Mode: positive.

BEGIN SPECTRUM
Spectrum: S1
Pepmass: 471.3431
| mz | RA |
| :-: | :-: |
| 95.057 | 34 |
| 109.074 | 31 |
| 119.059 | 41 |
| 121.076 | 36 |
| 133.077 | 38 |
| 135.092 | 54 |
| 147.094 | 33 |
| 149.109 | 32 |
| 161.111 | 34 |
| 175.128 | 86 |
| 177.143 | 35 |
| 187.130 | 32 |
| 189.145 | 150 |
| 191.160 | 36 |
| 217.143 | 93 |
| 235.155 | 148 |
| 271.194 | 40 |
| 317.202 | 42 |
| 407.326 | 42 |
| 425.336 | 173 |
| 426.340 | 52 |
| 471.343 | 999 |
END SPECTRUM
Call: Neutral losses: CH2O2 to 425.336, CH2O2 + H2O to 407.326. Fragments with one fitting formula: 121.076 C7H9N2+. No confident formula. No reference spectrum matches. It comes off at 5.2 min.

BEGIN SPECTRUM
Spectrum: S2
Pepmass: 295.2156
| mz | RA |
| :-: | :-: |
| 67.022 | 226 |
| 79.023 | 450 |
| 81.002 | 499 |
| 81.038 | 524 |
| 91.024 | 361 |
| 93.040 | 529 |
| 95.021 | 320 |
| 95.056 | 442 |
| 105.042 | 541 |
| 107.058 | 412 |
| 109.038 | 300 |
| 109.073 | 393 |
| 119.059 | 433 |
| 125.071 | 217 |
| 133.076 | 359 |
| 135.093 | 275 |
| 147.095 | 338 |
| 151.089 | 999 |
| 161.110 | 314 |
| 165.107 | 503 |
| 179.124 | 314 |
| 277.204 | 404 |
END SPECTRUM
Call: Neutral losses: H2O to 277.204. Fragments with one fitting formula: 133.076 C8H9N2+. No confident formula. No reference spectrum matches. It comes off at 5.2 min.

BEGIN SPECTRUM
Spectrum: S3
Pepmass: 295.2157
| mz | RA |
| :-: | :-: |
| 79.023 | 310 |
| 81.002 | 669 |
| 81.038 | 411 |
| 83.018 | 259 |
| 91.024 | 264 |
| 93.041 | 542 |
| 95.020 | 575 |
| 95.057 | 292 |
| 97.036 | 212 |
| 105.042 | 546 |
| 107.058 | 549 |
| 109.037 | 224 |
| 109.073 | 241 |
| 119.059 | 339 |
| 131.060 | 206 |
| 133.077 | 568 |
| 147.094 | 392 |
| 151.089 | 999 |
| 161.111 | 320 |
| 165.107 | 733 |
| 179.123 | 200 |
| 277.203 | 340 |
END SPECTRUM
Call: Fragments with one fitting formula: 131.060 C8H7N2+. No confident formula. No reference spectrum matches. It comes off at 5.2 min.

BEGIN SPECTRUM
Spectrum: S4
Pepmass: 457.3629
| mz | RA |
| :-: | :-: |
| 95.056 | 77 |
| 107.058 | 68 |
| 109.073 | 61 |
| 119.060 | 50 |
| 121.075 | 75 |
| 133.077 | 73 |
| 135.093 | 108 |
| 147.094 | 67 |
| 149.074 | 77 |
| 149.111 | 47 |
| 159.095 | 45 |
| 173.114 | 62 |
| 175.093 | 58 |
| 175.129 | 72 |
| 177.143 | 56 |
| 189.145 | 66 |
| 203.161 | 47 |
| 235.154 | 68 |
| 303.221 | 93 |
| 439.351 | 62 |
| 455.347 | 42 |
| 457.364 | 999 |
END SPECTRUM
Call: Neutral losses: H2O to 439.351. Fragments with one fitting formula: 119.060 C7H7N2+. No confident formula. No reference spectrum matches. It comes off at 5.3 min.

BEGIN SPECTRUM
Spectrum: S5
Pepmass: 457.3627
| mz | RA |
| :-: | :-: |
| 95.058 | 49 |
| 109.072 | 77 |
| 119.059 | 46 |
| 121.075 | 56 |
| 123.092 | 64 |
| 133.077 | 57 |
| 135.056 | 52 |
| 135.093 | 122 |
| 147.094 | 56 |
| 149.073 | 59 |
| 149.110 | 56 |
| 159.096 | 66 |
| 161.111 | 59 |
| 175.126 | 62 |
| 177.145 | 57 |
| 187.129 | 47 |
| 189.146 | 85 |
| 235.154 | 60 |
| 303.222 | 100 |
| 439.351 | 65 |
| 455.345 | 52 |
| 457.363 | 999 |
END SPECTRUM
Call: Neutral losses: H2O to 439.351. No confident formula. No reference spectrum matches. It comes off at 5.3 min.

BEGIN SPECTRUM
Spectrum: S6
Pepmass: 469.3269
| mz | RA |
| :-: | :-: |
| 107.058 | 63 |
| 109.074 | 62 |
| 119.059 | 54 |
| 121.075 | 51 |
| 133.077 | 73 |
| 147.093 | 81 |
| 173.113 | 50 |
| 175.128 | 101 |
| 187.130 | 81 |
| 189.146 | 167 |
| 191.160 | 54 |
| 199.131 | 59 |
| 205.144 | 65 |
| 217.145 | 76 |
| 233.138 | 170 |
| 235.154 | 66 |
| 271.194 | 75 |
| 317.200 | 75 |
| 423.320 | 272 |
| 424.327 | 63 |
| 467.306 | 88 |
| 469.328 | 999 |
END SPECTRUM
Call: Neutral losses: CH2O2 to 423.320. No confident formula. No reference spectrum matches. It comes off at 5.4 min.

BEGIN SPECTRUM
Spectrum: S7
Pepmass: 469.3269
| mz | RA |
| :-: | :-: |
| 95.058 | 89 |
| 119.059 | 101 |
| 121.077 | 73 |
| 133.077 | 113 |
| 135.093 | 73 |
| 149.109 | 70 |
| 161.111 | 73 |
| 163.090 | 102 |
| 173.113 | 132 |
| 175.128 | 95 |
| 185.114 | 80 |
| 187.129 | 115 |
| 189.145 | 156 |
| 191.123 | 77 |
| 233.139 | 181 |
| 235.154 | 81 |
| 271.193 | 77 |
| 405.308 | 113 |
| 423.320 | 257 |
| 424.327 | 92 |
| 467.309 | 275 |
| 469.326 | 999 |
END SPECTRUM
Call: Neutral losses: CH2O2 to 423.320. No confident formula. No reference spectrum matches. It comes off at 5.4 min.

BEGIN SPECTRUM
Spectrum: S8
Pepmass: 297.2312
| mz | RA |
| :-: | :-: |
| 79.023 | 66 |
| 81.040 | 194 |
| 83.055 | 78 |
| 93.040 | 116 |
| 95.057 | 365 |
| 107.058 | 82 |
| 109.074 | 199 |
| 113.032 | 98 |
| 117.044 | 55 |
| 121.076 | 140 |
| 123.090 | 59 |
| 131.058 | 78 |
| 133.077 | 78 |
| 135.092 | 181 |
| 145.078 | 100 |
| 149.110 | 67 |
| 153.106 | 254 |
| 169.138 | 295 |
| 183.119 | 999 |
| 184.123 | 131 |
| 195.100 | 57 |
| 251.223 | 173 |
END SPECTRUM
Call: Fragments with one fitting formula: 121.076 C7H9N2+, 117.044 C7H5N2+. No confident formula. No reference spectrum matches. It comes off at 5.4 min.

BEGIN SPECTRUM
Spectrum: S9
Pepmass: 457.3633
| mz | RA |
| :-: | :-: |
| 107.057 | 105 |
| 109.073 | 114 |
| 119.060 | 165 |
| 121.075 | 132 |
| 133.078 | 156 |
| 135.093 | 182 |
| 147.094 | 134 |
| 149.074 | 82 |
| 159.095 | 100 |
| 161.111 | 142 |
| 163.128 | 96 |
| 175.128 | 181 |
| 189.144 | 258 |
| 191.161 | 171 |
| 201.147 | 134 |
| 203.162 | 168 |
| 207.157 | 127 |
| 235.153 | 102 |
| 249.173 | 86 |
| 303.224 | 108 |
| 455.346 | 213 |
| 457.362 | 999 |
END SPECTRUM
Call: Fragments with one fitting formula: 119.060 C7H7N2+. No confident formula. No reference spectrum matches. It comes off at 5.4 min.

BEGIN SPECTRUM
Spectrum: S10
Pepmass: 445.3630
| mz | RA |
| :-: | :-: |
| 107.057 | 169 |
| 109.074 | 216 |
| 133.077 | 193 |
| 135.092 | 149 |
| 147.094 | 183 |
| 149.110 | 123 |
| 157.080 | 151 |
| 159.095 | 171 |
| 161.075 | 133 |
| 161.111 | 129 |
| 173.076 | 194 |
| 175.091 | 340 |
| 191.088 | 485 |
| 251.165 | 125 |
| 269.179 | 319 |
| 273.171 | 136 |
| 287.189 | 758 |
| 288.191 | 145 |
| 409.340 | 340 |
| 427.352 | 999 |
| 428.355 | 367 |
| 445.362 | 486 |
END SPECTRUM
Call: Neutral losses: H2O to 427.352, 2 H2O to 409.340. Fragments with one fitting formula: 135.092 C8H11N2+. No confident formula. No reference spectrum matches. It comes off at 5.5 min.

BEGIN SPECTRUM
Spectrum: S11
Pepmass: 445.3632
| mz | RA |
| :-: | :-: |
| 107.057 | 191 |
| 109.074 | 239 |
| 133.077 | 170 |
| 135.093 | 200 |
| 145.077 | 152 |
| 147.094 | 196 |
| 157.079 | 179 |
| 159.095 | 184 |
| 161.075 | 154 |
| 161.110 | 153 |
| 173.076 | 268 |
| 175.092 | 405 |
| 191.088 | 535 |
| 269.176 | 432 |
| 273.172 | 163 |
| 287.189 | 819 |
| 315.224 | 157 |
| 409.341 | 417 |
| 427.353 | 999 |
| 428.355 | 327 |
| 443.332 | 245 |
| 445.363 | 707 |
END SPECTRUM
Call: Neutral losses: H2O to 427.353, 2 H2O to 409.341. No confident formula. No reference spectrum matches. It comes off at 5.5 min.

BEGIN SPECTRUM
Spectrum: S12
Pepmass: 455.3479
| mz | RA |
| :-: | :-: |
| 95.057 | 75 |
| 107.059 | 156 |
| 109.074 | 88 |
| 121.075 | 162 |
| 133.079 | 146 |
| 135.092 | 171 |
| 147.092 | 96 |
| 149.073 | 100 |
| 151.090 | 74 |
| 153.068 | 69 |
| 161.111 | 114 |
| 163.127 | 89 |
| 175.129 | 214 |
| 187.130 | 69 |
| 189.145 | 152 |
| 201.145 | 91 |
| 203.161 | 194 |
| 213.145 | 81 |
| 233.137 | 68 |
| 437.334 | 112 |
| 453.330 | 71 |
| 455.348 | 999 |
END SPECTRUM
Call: Fragments with one fitting formula: 147.092 C9H11N2+, 135.092 C8H11N2+. No confident formula. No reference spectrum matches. It comes off at 5.5 min.

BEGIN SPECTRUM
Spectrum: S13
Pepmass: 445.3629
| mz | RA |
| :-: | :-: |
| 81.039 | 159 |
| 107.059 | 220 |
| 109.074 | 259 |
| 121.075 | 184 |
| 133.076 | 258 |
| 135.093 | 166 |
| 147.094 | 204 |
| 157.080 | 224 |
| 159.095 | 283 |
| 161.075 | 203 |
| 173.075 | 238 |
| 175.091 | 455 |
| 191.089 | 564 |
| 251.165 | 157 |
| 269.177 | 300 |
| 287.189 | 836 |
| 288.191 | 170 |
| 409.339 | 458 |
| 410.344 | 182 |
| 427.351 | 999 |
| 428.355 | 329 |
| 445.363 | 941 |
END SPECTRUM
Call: Neutral losses: H2O to 427.351. Fragments with one fitting formula: 133.076 C8H9N2+. No confident formula. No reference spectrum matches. It comes off at 5.5 min.

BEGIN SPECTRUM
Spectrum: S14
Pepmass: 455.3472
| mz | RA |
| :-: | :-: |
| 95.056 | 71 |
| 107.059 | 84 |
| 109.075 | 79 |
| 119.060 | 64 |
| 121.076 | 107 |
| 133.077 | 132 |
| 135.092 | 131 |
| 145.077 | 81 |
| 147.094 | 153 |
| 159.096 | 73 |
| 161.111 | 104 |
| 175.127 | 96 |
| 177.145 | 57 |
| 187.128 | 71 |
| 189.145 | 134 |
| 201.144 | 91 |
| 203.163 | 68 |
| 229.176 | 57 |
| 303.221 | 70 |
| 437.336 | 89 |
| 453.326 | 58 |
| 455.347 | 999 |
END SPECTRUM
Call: Neutral losses: H2O to 437.336. Fragments with one fitting formula: 121.076 C7H9N2+. No confident formula. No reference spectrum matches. It comes off at 5.5 min.

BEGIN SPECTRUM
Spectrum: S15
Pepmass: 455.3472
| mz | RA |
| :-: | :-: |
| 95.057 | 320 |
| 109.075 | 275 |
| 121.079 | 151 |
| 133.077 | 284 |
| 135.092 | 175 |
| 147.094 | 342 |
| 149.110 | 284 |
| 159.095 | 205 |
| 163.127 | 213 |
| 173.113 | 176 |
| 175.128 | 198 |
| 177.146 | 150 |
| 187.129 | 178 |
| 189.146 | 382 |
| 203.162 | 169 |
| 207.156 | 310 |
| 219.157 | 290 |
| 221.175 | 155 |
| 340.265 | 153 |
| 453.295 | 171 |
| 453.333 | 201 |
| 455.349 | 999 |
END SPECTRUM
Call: Fragments with one fitting formula: 135.092 C8H11N2+. No confident formula. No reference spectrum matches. It comes off at 5.6 min.

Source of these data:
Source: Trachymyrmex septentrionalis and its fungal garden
Mass spectrometer: impact HD
Extract: dichloromethane:methanol 2:1
Latitude and longitude as deposited: 39.73 N, 74.69 W
Material: fungus garden
Project: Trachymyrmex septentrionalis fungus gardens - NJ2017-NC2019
